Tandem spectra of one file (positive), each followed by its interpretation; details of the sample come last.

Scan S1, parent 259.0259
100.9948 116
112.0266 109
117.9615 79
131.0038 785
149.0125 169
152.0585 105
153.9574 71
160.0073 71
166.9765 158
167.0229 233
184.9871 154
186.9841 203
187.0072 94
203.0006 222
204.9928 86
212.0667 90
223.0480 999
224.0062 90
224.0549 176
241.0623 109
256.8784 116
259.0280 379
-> Probably not a sample metabolite as such: iron adduct ion, FeC9H15O5+. This scan alone may not settle the call. It comes off at 8.1 min.

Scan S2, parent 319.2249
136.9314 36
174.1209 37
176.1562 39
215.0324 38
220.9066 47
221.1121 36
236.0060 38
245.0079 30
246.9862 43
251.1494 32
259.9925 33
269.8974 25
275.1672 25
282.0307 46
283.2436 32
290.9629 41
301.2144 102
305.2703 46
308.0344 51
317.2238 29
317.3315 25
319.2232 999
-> Best ion formula, uncertain: C18H32NaO3+. This ion alone may not settle the call. It comes off at 8.2 min.

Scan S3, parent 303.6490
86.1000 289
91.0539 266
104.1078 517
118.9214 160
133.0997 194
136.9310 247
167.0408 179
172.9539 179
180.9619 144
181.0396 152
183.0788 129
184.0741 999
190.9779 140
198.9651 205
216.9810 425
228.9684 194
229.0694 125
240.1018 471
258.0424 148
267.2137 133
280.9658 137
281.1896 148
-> No confident formula. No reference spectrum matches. It comes off at 8.0 min.

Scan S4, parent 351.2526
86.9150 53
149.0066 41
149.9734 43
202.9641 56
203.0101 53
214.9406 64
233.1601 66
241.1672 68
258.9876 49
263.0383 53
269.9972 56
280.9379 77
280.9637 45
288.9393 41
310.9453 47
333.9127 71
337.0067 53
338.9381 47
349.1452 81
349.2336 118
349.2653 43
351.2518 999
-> Best ion formula, uncertain: C19H36NaO4+. This ion alone may not settle the call. It comes off at 8.4 min.

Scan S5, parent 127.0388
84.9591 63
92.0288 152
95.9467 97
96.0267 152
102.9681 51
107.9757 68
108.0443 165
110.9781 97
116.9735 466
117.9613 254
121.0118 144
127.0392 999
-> Best ion formula, uncertain: C6H7O3+. This scan alone may not settle the call. It comes off at 8.6 min.

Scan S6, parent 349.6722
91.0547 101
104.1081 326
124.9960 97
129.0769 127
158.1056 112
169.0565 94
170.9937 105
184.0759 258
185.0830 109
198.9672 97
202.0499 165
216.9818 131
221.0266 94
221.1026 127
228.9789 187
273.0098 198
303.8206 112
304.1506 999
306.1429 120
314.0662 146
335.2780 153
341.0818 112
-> Fragments with one fitting formula: 104.1081 C5H14NO+, 91.0547 C7H7+. No confident formula. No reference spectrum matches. It comes off at 8.0 min.

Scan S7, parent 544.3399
86.0963 66 C5H12N+
106.0525 46
124.9993 83 C2H6O4P+
131.0030 31
163.0203 27
173.0196 38
184.0737 999 C5H15NO4P+
185.0766 125
213.1516 24
232.9558 25
240.0989 25
337.3103 27
361.2674 28
386.9880 26
393.6768 27
451.4952 26
501.7943 25
509.9750 25
526.3337 38
527.3206 28
542.3154 129
544.3387 400 C28H51NO7P+ (precursor)
-> Tentatively the lipid LPC 20:4 (C28H50NO7P, [M+H]+). This scan alone may not settle the call. It comes off at 7.9 min.

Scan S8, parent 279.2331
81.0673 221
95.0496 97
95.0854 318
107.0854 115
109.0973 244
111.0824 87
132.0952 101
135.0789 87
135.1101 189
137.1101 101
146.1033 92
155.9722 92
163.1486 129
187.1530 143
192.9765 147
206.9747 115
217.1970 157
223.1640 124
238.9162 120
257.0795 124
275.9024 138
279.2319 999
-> Best ion formula, uncertain: C18H31O2+. It comes off at 8.2 min.

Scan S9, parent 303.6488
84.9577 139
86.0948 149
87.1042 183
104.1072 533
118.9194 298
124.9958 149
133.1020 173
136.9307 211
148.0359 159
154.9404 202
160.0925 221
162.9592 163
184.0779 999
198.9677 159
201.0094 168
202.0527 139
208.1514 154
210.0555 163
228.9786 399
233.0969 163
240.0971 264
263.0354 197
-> No confident formula. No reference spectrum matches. It comes off at 8.0 min.

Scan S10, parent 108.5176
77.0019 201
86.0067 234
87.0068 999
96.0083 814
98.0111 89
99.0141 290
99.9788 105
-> No confident formula. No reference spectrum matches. It comes off at 8.6 min.

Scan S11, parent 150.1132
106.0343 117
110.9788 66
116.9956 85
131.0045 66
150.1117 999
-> Best ion formula, uncertain: C6H16NO3+. It comes off at 8.0 min.

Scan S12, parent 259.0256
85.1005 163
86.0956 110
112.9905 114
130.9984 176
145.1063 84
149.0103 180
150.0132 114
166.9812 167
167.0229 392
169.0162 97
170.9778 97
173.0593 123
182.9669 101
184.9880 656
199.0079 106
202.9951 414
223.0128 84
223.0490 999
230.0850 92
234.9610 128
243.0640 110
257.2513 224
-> Probably not a sample metabolite as such: iron adduct ion, FeC9H15O5+. This scan alone may not settle the call. It comes off at 8.2 min.

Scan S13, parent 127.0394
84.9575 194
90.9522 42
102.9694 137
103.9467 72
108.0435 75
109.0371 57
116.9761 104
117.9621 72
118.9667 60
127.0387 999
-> Best ion formula, uncertain: C6H7O3+. This scan alone may not settle the call. It comes off at 8.8 min.

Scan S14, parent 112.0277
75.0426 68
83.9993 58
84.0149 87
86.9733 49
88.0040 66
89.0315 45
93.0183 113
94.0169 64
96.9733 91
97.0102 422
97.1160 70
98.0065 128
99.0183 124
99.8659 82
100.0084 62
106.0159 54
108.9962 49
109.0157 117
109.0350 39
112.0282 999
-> Losses from the precursor: H2O to 94.0169. Fragments with one fitting formula: 99.0183 C3H3N2O2+. No confident formula. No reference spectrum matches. It comes off at 8.1 min.

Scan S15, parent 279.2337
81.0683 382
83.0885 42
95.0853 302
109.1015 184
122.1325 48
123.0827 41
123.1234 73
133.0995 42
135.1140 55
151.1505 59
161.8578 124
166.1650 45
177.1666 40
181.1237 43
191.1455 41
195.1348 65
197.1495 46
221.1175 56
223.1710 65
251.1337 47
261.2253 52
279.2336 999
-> Best ion formula, uncertain: C18H31O2+. It comes off at 8.2 min.

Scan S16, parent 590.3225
86.0958 41 C5H12N+
104.1068 245 C5H14NO+
105.1074 29
146.9827 54 C2H5NaO4P+
184.0706 60
189.1028 20
278.9344 20
352.8850 20
367.1987 71
385.2701 44
407.2563 28
503.1933 30
531.1742 23
531.2499 615 C27H41NaO7P+ loss of C3H9N
532.2521 191
533.2580 22
550.3318 34
587.3190 220
587.8156 177
588.3188 66
588.8210 22
590.3220 999 C30H50NNaO7P+ (precursor)
-> Probably LPC 22:6, C30H50NO7P, as [M+Na]+. It comes off at 8.0 min.

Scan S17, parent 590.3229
86.0933 117
104.1075 513 C5H14NO+
119.0810 67
146.9809 189 C2H5NaO4P+
228.0188 59
322.0034 71
345.9504 61
362.9938 84
376.9990 63
414.8505 65
440.9612 54
459.7568 61
495.1354 65
497.0611 63
511.0076 77
531.2005 109
531.2468 867 C27H41NaO7P+ loss of C3H9N
532.2490 308
567.2513 67
587.3110 117
587.8167 224
590.3215 999 C30H50NNaO7P+ (precursor)
-> Probably LPC 22:6, C30H50NO7P, as [M+Na]+. It comes off at 8.0 min.

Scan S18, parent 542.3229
86.1006 47
104.1079 421 C5H14NO+
125.0010 147 C2H6O4P+
181.0362 46
183.0399 46
184.0746 865
201.0290 59
258.1067 47
261.1756 47
262.0685 56
282.1512 44 C18H20NO2+
321.1150 46
337.2687 63
447.0055 56
480.3245 69 C27H47NO4P+ loss of CH2O3
483.2527 410 C25H40O7P+ loss of C3H9N
484.2461 54 C24H39NO7P+ loss of C4H10
495.2860 46 C27H44O6P+ loss of CH5NO
526.3319 138
527.3342 57
539.3227 193
542.3217 999 C28H49NO7P+ (precursor)
-> Probably LPC 20:5, C28H48NO7P, as [M+H]+. It comes off at 8.0 min.

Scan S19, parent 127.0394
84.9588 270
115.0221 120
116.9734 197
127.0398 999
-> Best ion formula, uncertain: C6H7O3+. It comes off at 8.2 min.

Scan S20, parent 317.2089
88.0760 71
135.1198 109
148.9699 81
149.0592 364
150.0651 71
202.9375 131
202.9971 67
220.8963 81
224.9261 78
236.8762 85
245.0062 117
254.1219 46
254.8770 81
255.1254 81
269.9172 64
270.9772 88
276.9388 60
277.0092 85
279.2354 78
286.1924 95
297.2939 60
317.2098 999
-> Ion formula C18H30NaO3+; adduct and structure open. This ion alone may not settle the call. It comes off at 8.5 min.

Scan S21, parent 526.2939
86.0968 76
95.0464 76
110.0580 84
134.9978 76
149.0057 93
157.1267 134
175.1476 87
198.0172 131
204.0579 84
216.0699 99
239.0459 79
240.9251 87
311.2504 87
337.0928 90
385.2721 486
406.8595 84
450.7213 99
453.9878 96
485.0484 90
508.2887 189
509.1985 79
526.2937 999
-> Best ion formula, uncertain: C27H45NO7P+. It comes off at 7.9 min.

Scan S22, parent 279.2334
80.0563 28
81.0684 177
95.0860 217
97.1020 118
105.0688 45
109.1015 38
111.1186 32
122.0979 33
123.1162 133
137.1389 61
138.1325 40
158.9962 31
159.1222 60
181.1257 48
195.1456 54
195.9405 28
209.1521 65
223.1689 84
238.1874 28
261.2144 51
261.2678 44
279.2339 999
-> Best ion formula, uncertain: C18H31O2+. It comes off at 8.2 min.

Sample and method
Species: Mus musculus
Acquired on: maXis
Sample: treatment: poly I:C, no Streptococcus; material: liver
Project: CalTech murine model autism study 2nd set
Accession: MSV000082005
